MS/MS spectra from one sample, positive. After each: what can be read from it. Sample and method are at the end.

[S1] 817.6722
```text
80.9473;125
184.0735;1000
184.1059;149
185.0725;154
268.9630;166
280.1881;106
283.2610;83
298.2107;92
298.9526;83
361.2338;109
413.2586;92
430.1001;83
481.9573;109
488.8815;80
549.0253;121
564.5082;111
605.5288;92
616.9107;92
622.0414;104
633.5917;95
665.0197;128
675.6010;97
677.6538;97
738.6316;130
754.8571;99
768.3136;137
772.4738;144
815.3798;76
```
Ion formula probably C46H94N2O7P+. This scan alone may not settle the call. Observed at 409 s.

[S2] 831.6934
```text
82.9429;104
110.0806;96
133.0849;85
143.1094;65
159.0240;75
184.0746;1000
185.0714;76
208.1429;74
346.8234;110
355.0830;109
367.2007;60
389.3524;59
394.8157;56
459.9962;81
504.8504;56
552.0291;56
578.9862;91
630.6181;65 C42H80NO2+
641.6129;66
687.6519;56
689.6323;71
715.3017;57
723.1009;56
723.9618;68
770.1166;66
828.5162;69
829.0141;88
831.6972;74 C47H96N2O7P+ precursor
```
A weak lead: SM 42:0;O4, C47H97N2O8P, [M+H-H2O]+. Observed at 423 s.

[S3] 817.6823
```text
118.0903;52
124.9995;104
126.0039;49
167.0825;52
184.0735;1000 C5H15NO4P+
185.0781;131
197.1279;62 C10H17N2O2+
215.1469;82
270.9651;56
282.0779;54
314.1646;49
437.3905;65
491.3768;51
498.3770;62
509.3715;46 C25H54N2O6P+
562.8422;44
563.5121;69
584.1250;51
615.3367;49
620.1588;54
631.5119;46
674.6219;47 C40H85NO4P+
701.0453;51
801.0877;56
814.9995;53
815.4089;48
815.6788;51
817.6803;67 C46H94N2O7P+ precursor
```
Ion formula probably C46H94N2O7P+. Observed at 447 s.

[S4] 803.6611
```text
124.9973;75 C4HN2O3+
149.1307;117
151.0229;58
152.0408;87
163.9675;74
164.9235;71
165.9231;62
173.0498;61
177.0157;75
184.0729;1000 C5H15NO4P+
184.1320;59 C10H18NO2+
185.0723;239
186.0868;69
187.0507;64
348.9033;72
383.1134;69
398.8071;72
538.7383;80
547.4706;68
575.3041;64
577.0839;67
644.9453;83
661.6064;117
661.6918;62 C44H89N2O+
662.6078;61 C42H80NO4+
683.4930;88
800.3508;71
803.6531;75
```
Ion formula probably C45H92N2O7P+. Observed at 464 s.

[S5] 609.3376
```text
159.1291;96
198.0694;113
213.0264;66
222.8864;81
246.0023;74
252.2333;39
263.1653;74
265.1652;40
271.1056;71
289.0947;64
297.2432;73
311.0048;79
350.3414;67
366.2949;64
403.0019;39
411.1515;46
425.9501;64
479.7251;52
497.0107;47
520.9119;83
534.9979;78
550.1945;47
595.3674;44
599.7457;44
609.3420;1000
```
Ion formula probably C34H50NaO8+. This ion alone may not settle the call. Observed at 469 s.

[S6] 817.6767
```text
104.1076;70 C5H14NO+
149.1354;39
177.9185;49
180.9247;48
183.9884;69
184.0738;1000 C5H15NO4P+
185.0775;187
207.9994;46 C5H7NO6P+
232.0783;46
425.2899;57
474.7528;61
491.8435;54
522.4147;65
636.0604;39
673.4837;48
674.6346;37
675.6222;88
676.6032;51
703.6683;40
720.4673;39
722.4695;38
756.5613;40
797.6699;38
800.6651;46
813.6942;49
814.7435;51
815.6932;55
817.6766;94 C46H94N2O7P+ precursor
```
A weak lead: PC O-38:2, C46H90NO7P, [M+NH4]+. Observed at 470 s.

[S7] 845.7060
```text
87.0495;115
104.1071;104 C5H14NO+
126.0595;109
168.0653;113 C8H10NO3+
184.0727;1000 C5H15NO4P+
185.0794;89 C9H13O4+
203.1343;104
265.0195;84
323.3453;107
352.2787;82
405.8200;91
453.2840;81
464.8859;89
473.2682;95
633.6260;100
659.5860;82
661.4047;102
661.6104;150
701.6341;93
747.0772;75
791.5338;95
826.6851;93
828.3263;125
828.6868;91 C48H95NO7P+
836.7059;88
841.4968;82
842.5120;88
845.7021;159 C48H98N2O7P+ precursor
```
Likely the lipid PC O-40:2 (C48H94NO7P, [M+NH4]+). This scan alone may not settle the call. Observed at 491 s.

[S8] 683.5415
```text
99.0825;69
117.0857;53
138.0539;57
158.9587;64
161.1466;71
183.2046;65
200.1114;59
201.0968;56
215.1264;71
243.0649;72
281.0337;56
289.8494;61
313.2706;57
331.2428;67
339.1548;50
340.2209;51
341.2997;57
349.2225;59 C17H33O7+
351.2507;56
351.9433;46
352.8052;53
353.2661;1000
354.2693;572
355.2712;62
439.7632;65
552.3136;48
642.9726;56
681.5400;50
```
Composition C38H76NaO8+; not identified further. This scan alone may not settle the call. Observed at 505 s.

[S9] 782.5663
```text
63.9090;87
86.0971;59 C5H12N+
124.9951;57
164.9542;59
184.0746;1000
185.1607;93
256.9755;63
280.3047;63
282.2784;62 C18H36NO+
392.2014;59
458.0288;83
467.3759;92
512.1841;59
523.3610;72
531.4091;60 C33H55O5+
575.4904;70
597.5189;53
598.5430;105
658.5256;64
683.5820;109
684.6467;53
687.6249;52
692.9899;53
715.2328;75
722.5624;52
723.4968;75 C41H72O8P+
724.5137;63
780.5449;53
```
C44H81NO8P+; most likely C44H80NO8P as [M+H]+. No structure assigned. Observed at 524 s.

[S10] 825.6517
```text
86.0963;95 C5H12N+
100.0803;134
104.1129;117
107.0854;122 C8H11+
113.0579;108
169.8847;113
175.8908;87
184.0745;1000
185.0960;97 C13H13O+
240.9684;87
248.0333;85
264.2664;83
268.2658;88 C17H34NO+
269.0250;88
290.1035;80
306.2801;101 C20H36NO+
339.3087;110
353.2611;88
374.0052;110
413.2869;81
524.9308;88
687.7560;102
689.6758;88
764.5747;87
766.5684;131 C44H81NO7P+
767.5732;88 C43H80N2O7P+
782.0392;90
821.5004;111
```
Ion formula probably C47H90N2O7P+. Observed at 535 s.

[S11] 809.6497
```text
104.1061;85 C5H14NO+
120.9677;58 C2H2O4P+
125.0107;56
143.0167;85
146.9807;66
164.0058;60
184.0733;1000 C5H15NO4P+
185.0756;146
186.0761;86
208.0013;67
241.1382;65
247.1951;70
265.2563;55
349.2749;66
380.0111;55
423.2514;78
483.0229;70
551.4550;56
627.5787;56
689.6866;74
711.6277;78
713.6070;75
750.6579;56
751.5743;65 C43H80N2O6P+
765.5285;76
792.6541;67
797.6710;53
806.5355;55
```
Ion formula probably C47H90N2O6P+. Observed at 540 s.

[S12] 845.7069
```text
72.9955;100
84.9260;107
98.9854;65 H4O4P+
109.0978;82
125.0016;107
127.0546;80 C10H7+
184.0733;1000 C5H15NO4P+
252.0027;67
256.9655;73
261.1793;73 C12H25N2O4+
267.1664;76
300.9145;80
324.7301;89
370.3883;67
505.3544;64
519.1573;67
565.5517;65
604.4816;76
630.5323;85
660.3621;65
661.6030;131
662.6207;119
720.3655;73
723.2762;83
733.7440;71
762.5104;82
809.6456;94
843.5297;65
```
A weak lead: PC O-40:2, C48H94NO7P, [M+NH4]+. This scan alone may not settle the call. Observed at 547 s.

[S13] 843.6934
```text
87.0440;158 C4H7O2+
87.0588;103
166.0357;63
184.0423;85
184.0727;1000 C5H15NO4P+
185.0865;90
186.0949;78
205.9261;68
265.2560;60
285.8092;56
379.2980;68
419.8185;55
462.7028;56
497.2368;78
575.5136;127
605.5406;56
616.5894;68
658.5912;56 C39H81NO4P+
659.5861;55
661.6078;100
662.6070;72 C42H80NO4+
687.3751;62
706.9944;59
746.4747;62
781.5897;63
782.5947;70
841.6940;76
843.6984;85
```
A weak lead: PC O-40:3, C48H92NO7P, [M+NH4]+. Observed at 558 s.

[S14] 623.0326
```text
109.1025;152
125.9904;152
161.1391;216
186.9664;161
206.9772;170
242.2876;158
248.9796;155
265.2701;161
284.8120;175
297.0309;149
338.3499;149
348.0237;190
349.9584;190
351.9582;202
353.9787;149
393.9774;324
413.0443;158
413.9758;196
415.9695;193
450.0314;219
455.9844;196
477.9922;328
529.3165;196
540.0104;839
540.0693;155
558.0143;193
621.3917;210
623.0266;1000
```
Fragments with one fitting formula: 161.1391 C6H17N4O+, 109.1025 C8H13+. No confident formula. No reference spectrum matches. Observed at 570 s.

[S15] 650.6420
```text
61.9503;84
80.9543;100
87.0423;96
93.0712;79 C7H9+
93.8581;116
142.9427;87
152.1533;88
156.8752;91
174.1338;96
210.9048;91
233.1696;100
252.2657;82
253.2665;90
256.9845;94
261.1406;82
264.2682;1000 C18H34N+
265.2711;193
265.3236;85
281.2600;87
282.2750;161
283.2756;87
284.2952;84 C18H38NO+
381.2590;76
389.1359;73
462.3483;160
462.4201;75
523.1096;85
648.4332;76
```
Likely the lipid Cer 42:1;O2 (C42H83NO3, [M+H]+). Observed at 587 s.

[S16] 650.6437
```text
97.1020;200 C7H13+
133.0873;109
167.1443;78 C11H19O+
208.9468;97
229.0993;104
251.2465;108
252.2663;210
264.2702;1000 C18H34N+
265.2766;288
266.2756;85
268.3018;109 C18H38N+
279.2906;92
281.8778;90
282.2837;160
293.0500;92
300.2879;137 C18H38NO2+
356.1479;80
363.3226;80
374.8209;109
406.7504;111
483.2502;111
632.6502;90
636.4926;97
646.4510;80
647.4390;130
648.3376;87
648.4363;113
648.7781;94
```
C42H84NO3+; most likely C42H83NO3 as [M+H]+. No structure assigned. Class: Sphingolipids. Observed at 611 s.

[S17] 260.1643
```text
91.0581;119
107.0612;114
116.0492;110 C8H6N+
129.0523;99
129.0726;119
130.0667;106
133.0849;100
140.0511;87
141.0692;99 C11H9+
144.0836;89
146.0603;379 C9H8NO+
147.0687;924
148.0694;104
160.0760;135 C10H10NO+
161.0988;138
165.0154;100
168.0780;97
169.0901;95
175.0635;1000
176.0684;288
183.0944;104
184.0937;299
186.0543;151
188.0686;305
188.1079;142 C12H14NO+
189.0789;197
189.1664;89
260.1636;693 C16H22NO2+ precursor
```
[M+H]+ of C16H21NO2; a weak lead is 2-heptyl-3-hydroxy-4(1H)-Quinolone, CCCCCCCc1nc2ccccc2c(O)c1O or something close to it. Class: Quinolines and derivatives. Observed at 613 s.
Candidates for C16H21NO2 [M+H]+, with the chance of each: 2-heptyl-3-hydroxy-4(1H)-Quinolone, CCCCCCCc1nc2ccccc2c(O)c1O, p=0.40; something else, p=0.60

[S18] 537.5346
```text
79.0697;87
133.1010;81 C10H13+
159.1143;96
197.0666;137
216.8678;81
227.1897;94
254.2410;113
254.2962;81
256.2635;151 C16H34NO+
263.8013;84
264.2676;396 C18H34N+
281.2922;465
282.2777;1000 C18H36NO+
283.2780;173
284.8391;84
298.3516;93
299.3057;168 C18H39N2O+
302.2994;84
309.0941;86
310.3079;82 C20H40NO+
314.8204;93
336.7974;103
337.8166;110
381.7874;103
408.7974;89
499.2747;89
535.5872;105
537.5350;84 C34H69N2O2+ precursor
```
Ion formula probably C34H69N2O2+. Observed at 619 s.
Candidates for C34H68N2O2 [M+H]+, with the chance of each: N-[2-(hexadecanoylamino)ethyl]hexadecanamide, CCCCCCCCCCCCCCCC(=O)NCCNC(=O)CCCCCCCCCCCCCCC, p=0.20; 2-hexyl-N-[2-(2-hexyldecanoylamino)ethyl]decanamide, CCCCCCCCC(CCCCCC)C(=O)NCCNC(=O)C(CCCCCC)CCCCCCCC, p=0.05; something else, p=0.75

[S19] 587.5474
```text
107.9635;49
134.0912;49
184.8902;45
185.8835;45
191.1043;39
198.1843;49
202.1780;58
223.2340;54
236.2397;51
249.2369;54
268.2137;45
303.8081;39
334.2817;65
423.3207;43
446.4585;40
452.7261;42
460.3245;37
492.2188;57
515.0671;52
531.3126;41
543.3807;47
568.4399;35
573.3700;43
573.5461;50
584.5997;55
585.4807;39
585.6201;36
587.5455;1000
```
Composition C36H72N2NaO2+; not identified further. This ion alone may not settle the call. Observed at 619 s.

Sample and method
MS platform: maXis
Run type: blank
Project: CF Strains ASM Media
